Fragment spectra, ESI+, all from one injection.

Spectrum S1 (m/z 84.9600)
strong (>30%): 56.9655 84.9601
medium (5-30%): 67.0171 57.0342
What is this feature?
Reads as inorganic or metal-containing ion. A better scan would help confirm this. (p = 0.77). RT 4.5 min.

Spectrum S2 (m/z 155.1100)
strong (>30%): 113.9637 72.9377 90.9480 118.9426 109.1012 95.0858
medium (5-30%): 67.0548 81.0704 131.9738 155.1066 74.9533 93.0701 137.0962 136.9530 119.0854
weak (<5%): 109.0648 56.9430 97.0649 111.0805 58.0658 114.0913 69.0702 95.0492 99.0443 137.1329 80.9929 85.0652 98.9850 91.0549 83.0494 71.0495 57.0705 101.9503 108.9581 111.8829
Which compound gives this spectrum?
No confident match or formula. RT 4.5 min.

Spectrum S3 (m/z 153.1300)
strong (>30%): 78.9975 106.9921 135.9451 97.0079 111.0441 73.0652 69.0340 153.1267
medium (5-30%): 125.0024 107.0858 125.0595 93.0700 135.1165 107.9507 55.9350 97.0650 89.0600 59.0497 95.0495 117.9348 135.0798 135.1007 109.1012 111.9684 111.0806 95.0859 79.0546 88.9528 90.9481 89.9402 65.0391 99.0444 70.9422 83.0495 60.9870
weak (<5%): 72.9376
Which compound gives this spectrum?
No annotation. RT 4.5 min.

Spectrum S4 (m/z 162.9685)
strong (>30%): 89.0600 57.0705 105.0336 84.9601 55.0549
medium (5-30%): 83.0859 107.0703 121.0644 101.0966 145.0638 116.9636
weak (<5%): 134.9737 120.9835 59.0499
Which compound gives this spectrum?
No annotation. RT 4.4 min.

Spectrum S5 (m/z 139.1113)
strong (>30%): 84.9601 83.0496 [C5H7O+ loss of C4H8] 93.0702 [C7H9+ loss of C2H6O] 139.1114 [precursor]
medium (5-30%): 69.0704 [C5H9+ loss of C4H6O] 121.1011 [C9H13+ loss of H2O] 81.0704 [C6H9+ loss of C3H6O] 95.0856 [C7H11+ loss of C2H4O] 121.0285 56.9655 97.0650 [C6H9O+ loss of C3H6] 102.9702 79.0547 [C6H7+ loss of C3H8O]
weak (<5%): 95.0495 69.0340 111.0808 91.0542 122.1043 55.0550 121.0078 67.0549 90.9479 97.1019 113.9645 121.0648 55.0184 111.0444 80.0584 108.0515
Which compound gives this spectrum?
The ion is C9H15O+. (p = 1.00). RT 4.4 min.
Possible structures for C9H14O [M+H]+ (probability): Trans,cis-2,6-Nonadienal, CCC=CCCC=CC=O 0.14; 7-methyloct-6-en-1-yn-3-ol, C#CC(O)CCC=C(C)C 0.05; CC(C)C1C=CC(=O)CC1 0.05; something else 0.76

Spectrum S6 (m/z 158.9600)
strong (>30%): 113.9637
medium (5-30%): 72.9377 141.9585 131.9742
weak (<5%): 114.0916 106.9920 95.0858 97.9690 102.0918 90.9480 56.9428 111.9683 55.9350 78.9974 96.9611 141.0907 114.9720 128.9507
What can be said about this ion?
Reads as inorganic or metal-containing ion. (p = 0.80). RT 4.4 min.

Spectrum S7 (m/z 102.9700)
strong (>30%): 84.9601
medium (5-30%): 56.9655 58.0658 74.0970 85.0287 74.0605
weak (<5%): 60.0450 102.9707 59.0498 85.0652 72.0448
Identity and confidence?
Reads as inorganic or metal-containing ion. A better scan would help confirm this. (p = 0.78). RT 4.5 min.

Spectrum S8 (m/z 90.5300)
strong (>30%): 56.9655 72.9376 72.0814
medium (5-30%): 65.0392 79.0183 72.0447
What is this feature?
Not annotated. RT 4.5 min.

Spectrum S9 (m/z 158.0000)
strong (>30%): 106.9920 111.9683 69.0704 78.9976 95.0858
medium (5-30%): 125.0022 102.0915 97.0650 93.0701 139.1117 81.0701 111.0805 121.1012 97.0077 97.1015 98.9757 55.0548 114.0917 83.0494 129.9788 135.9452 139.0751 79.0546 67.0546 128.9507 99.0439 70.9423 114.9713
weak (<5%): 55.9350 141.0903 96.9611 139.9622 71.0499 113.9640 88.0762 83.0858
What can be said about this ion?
Not annotated. RT 4.5 min.

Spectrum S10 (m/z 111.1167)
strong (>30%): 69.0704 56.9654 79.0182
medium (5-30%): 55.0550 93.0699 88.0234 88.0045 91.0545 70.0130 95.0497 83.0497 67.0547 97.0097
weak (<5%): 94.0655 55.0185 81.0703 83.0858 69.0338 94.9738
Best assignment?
Tentative composition C8H15+. A better scan would help confirm this. RT 4.4 min.

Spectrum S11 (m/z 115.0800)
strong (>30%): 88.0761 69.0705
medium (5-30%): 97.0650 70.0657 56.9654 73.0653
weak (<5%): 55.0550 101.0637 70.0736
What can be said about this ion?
Unknown. RT 4.4 min.

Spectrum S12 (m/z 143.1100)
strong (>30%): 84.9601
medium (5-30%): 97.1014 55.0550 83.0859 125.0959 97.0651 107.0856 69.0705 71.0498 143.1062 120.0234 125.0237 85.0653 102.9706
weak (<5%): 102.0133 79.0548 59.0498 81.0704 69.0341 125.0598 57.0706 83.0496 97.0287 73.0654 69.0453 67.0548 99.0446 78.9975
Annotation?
Not annotated. RT 4.4 min.

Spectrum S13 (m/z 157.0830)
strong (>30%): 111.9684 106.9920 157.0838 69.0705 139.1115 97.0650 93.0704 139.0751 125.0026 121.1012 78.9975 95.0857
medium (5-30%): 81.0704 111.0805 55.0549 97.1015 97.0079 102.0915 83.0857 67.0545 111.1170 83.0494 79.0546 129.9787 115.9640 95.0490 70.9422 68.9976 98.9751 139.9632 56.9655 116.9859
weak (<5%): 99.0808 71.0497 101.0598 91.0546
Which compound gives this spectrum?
Tentative composition C6H14NaO3+. This ion alone may not settle the call. Some main peaks are unassigned, so the spectrum may be mixed. RT 4.4 min.

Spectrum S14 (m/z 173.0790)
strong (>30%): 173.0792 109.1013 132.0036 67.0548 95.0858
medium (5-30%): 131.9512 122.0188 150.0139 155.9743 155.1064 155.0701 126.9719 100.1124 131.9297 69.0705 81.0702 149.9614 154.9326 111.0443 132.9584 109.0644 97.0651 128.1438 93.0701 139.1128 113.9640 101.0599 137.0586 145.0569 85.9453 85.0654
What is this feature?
Tentative composition C6H14NaO4+. The call may need more than this one scan. Some main peaks are unassigned, so the spectrum may be mixed. RT 4.4 min.

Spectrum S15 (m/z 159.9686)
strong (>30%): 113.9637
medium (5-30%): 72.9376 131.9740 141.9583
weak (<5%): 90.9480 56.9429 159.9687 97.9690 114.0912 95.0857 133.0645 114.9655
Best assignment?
Reads as inorganic or metal-containing ion. (p = 0.80). RT 4.4 min.

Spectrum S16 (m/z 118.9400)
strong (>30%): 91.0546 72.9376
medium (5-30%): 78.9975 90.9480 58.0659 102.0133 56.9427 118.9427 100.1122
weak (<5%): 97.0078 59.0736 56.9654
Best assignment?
Not annotated. RT 4.4 min.

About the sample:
The study covers: Bacteria, Fungi
MS platform: Q Exactive Plus
Study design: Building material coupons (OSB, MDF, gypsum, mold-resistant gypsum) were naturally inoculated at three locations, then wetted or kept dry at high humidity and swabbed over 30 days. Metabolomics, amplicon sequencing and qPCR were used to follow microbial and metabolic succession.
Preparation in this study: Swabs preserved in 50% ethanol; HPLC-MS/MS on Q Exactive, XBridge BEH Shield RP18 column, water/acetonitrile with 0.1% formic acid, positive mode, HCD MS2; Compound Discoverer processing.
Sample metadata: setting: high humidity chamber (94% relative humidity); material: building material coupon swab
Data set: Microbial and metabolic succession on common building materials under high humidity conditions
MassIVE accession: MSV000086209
